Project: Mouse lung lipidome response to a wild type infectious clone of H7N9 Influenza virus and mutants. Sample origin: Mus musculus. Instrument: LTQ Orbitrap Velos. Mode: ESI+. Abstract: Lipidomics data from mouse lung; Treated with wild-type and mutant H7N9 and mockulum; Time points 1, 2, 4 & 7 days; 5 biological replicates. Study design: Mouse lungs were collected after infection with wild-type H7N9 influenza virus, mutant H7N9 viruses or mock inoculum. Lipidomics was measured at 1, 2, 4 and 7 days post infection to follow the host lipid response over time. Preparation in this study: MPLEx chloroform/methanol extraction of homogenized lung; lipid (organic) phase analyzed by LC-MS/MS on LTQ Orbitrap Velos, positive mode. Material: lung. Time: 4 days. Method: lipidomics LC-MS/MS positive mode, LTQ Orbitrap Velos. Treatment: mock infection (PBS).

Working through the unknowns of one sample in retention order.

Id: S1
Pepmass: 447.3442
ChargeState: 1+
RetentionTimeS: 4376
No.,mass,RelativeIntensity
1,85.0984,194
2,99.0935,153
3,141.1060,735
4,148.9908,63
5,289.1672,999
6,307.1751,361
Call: Tentative composition C28H47O4+. This scan alone may not settle the call. Some main peaks are unassigned, so the spectrum may be mixed.

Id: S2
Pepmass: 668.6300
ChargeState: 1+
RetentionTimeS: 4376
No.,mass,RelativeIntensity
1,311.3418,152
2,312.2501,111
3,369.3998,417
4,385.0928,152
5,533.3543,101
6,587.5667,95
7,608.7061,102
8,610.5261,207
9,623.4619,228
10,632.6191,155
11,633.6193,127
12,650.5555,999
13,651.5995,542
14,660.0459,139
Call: Tentative composition C45H82NO2+.

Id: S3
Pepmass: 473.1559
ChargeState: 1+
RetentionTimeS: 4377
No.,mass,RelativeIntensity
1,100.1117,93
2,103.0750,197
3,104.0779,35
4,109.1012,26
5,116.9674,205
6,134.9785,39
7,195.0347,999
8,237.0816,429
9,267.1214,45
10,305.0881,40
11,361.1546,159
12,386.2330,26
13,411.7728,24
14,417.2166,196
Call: Low-mass fragments fit 103.0750 C5H11O2+, 100.1117 C6H14N+.

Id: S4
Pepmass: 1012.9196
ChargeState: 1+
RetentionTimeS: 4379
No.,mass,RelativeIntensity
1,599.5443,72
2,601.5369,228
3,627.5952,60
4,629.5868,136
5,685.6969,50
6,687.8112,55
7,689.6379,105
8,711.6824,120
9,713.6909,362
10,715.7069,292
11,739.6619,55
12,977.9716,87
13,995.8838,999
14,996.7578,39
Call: Composition C65H122NO6+; not identified further.

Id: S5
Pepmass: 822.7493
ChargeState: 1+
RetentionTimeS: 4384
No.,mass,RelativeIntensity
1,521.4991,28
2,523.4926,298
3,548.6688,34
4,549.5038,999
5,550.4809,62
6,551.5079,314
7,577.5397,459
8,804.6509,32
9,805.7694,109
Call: Tentative composition C51H100NO6+.

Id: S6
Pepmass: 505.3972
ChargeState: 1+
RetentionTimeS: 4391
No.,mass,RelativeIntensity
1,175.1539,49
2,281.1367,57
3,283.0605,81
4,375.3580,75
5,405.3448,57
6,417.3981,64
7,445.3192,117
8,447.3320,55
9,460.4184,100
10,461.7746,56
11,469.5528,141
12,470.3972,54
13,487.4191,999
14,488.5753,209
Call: Tentative composition C30H53N2O4+. This scan alone may not settle the call. Some main peaks are unassigned, so the spectrum may be mixed.

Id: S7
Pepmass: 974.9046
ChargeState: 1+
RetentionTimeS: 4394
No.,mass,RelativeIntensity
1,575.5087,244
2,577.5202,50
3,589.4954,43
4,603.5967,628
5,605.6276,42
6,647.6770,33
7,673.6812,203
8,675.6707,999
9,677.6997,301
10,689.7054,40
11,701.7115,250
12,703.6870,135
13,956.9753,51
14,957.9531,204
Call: Tentative composition C62H120NO6+.

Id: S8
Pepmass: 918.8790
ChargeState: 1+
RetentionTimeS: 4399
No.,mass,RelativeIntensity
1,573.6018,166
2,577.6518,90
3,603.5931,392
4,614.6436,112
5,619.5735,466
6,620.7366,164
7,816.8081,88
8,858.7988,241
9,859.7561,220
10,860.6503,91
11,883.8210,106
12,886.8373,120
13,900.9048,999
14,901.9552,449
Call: Tentative composition C59H116NO5+. This scan alone may not settle the call.

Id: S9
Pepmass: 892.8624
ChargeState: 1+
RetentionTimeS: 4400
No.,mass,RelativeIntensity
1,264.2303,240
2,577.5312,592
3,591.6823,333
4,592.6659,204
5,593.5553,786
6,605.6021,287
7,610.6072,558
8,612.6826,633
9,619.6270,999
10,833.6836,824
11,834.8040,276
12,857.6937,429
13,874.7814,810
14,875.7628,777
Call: Tentative composition C57H114NO5+.

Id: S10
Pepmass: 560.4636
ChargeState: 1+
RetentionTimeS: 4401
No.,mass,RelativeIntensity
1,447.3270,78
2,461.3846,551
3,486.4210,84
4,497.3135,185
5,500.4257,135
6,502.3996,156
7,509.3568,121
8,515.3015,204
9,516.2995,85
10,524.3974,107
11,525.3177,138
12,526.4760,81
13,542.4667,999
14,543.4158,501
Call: Composition C35H62NO4+; not identified further. This scan alone may not settle the call.

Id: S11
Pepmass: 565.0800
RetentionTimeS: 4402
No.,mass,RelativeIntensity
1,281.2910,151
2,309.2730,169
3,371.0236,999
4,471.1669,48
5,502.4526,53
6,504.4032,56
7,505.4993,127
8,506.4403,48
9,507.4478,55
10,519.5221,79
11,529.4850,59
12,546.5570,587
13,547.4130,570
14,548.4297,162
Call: [M+H]+ of C16H26N2O16P2; a weak lead is dTDP-D-glucose, Cc1cn(C2CC(O)C(COP(=O)(O)OP(=O)(O)OC3OC(CO)C(O)C(O)C3O)O2)c(=O)[nH]c1=O or something close to it.

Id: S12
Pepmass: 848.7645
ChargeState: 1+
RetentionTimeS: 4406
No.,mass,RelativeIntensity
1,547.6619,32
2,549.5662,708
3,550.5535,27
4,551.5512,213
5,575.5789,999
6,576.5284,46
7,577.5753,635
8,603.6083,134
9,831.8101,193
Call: Composition C53H102NO6+; not identified further. This scan alone may not settle the call.

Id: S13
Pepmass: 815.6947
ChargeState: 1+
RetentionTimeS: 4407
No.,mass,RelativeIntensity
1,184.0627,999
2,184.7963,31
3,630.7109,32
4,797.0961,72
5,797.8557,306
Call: Tentative composition C47H96N2O6P+.

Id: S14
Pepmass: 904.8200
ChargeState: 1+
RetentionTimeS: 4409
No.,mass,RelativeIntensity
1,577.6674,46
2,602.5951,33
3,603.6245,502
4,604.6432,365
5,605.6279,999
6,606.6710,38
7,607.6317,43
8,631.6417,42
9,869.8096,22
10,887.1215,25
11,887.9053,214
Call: Composition C57H108NO6+; not identified further. What was isolated is the M+2 isotope of that ion.

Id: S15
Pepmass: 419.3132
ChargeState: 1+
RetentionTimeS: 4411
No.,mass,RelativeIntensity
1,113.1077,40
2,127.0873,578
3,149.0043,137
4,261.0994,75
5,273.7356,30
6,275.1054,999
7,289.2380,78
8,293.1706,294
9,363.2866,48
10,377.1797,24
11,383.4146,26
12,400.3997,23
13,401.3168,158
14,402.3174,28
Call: Composition C26H43O4+; not identified further. This scan alone may not settle the call. Some main peaks are unassigned, so the spectrum may be mixed.

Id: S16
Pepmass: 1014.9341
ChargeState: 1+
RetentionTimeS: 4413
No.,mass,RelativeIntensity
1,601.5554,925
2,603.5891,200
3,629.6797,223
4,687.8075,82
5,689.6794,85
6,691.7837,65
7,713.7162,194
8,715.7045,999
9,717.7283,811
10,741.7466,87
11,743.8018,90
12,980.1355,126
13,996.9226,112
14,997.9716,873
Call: Tentative composition C65H124NO6+.

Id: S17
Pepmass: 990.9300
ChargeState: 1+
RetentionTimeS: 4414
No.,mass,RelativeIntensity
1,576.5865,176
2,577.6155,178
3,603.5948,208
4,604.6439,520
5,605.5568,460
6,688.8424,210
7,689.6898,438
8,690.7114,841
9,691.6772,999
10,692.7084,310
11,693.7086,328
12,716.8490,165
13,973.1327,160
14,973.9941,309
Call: Tentative composition C63H122NO6+. What was isolated is the M+2 isotope of that ion.

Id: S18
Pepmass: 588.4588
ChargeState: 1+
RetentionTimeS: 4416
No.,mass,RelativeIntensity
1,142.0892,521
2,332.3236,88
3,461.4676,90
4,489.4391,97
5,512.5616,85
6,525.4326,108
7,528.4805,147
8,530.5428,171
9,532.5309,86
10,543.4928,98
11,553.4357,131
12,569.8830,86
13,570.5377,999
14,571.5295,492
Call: Tentative composition C36H62NO5+. This scan alone may not settle the call.

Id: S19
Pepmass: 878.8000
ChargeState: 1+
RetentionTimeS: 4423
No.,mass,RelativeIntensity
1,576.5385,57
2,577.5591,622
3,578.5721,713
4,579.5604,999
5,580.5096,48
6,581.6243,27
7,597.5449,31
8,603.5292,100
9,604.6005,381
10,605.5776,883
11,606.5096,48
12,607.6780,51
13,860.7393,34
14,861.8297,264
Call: Tentative composition C55H106NO6+. What was isolated is the M+2 isotope of that ion.

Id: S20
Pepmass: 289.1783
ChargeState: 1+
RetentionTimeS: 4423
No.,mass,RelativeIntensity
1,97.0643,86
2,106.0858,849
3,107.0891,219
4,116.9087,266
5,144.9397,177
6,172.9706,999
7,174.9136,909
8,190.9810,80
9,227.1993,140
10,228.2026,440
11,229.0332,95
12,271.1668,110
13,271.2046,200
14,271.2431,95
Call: Tentative composition C18H25O3+. The call may need more than this one scan. Some main peaks are unassigned, so the spectrum may be mixed.

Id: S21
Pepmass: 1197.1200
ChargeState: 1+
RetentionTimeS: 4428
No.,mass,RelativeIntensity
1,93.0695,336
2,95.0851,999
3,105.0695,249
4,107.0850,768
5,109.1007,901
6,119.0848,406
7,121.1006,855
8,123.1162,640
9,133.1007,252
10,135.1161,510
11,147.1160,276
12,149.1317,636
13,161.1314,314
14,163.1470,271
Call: Low-mass fragments fit 163.1470 C12H19+, 161.1314 C12H17+, 149.1317 C11H17+, 147.1160 C11H15+, 135.1161 C10H15+, 133.1007 C10H13+, 123.1162 C9H15+, 121.1006 C9H13+, 119.0848 C9H11+, 109.1007 C8H13+, 107.0850 C8H11+, 105.0695 C8H9+, 95.0851 C7H11+, 93.0695 C7H9+.

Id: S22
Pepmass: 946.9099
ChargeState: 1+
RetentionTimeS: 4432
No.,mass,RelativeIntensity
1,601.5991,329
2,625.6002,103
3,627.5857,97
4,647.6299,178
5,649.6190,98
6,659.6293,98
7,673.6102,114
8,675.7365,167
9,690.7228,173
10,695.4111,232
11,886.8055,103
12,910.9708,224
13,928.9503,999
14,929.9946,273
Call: Tentative composition C61H120NO5+.

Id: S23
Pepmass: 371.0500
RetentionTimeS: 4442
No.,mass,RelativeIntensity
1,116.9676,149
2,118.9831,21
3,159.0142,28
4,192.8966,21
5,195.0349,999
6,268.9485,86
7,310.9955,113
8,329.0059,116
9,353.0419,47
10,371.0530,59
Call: Likely metal adduct ion. This scan alone may not settle the call.

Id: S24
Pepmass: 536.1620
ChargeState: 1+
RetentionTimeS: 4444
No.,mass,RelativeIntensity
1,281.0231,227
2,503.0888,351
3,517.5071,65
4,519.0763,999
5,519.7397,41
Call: Likely siloxane background ion. This scan alone may not settle the call.

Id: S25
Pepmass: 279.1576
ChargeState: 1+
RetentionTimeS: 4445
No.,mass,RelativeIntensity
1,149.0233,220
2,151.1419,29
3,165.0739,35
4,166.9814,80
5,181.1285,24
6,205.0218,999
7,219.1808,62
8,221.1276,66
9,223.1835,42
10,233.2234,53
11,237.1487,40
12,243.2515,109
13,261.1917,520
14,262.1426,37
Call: Tentative composition C16H23O4+. Some main peaks are unassigned, so the spectrum may be mixed.

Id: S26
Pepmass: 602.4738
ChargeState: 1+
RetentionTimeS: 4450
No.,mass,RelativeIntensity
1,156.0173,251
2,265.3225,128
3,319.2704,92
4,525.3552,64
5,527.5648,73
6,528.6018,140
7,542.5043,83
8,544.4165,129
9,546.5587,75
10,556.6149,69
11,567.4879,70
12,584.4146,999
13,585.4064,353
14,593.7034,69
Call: Tentative composition C37H64NO5+. This scan alone may not settle the call.

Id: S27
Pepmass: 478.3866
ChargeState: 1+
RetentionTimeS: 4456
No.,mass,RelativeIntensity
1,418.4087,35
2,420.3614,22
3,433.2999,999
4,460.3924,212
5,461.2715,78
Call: Tentative composition C29H52NO4+. This ion alone may not settle the call. Some main peaks are unassigned, so the spectrum may be mixed.

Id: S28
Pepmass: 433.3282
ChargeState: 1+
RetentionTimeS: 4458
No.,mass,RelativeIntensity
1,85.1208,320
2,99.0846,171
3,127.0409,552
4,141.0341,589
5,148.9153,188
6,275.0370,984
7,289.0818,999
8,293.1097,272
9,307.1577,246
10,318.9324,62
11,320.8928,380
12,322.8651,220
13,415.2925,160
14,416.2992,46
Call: Tentative composition C27H45O4+. The call may need more than this one scan. Some main peaks are unassigned, so the spectrum may be mixed.

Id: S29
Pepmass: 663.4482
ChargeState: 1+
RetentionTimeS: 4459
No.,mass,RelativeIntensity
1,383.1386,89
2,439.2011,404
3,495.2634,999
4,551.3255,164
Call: [M+H]+ of C42H63O4P; probably Tris(2,4-di-tert-butylphenyl)phosphate, CC(C)(C)c1ccc(OP(=O)(Oc2ccc(C(C)(C)C)cc2C(C)(C)C)Oc2ccc(C(C)(C)C)cc2C(C)(C)C)c(C(C)(C)C)c1 or a near isomer.
Candidates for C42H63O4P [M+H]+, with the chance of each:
- Tris(2,4-di-tert-butylphenyl)phosphate, CC(C)(C)c1ccc(OP(=O)(Oc2ccc(C(C)(C)C)cc2C(C)(C)C)Oc2ccc(C(C)(C)C)cc2C(C)(C)C)c(C(C)(C)C)c1, p=43%
- tris(3,5-ditert-butylphenyl) phosphate, CC(C)(C)c1cc(OP(=O)(Oc2cc(C(C)(C)C)cc(C(C)(C)C)c2)Oc2cc(C(C)(C)C)cc(C(C)(C)C)c2)cc(C(C)(C)C)c1, p=3%
- none of these, p=54%
Annotated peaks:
- 383.1386: C22H24O4P+
- 439.2011: C26H32O4P+
- 495.2634: C30H40O4P+ (loss of C12H24)
- 551.3255: C34H48O4P+ (loss of C8H16)
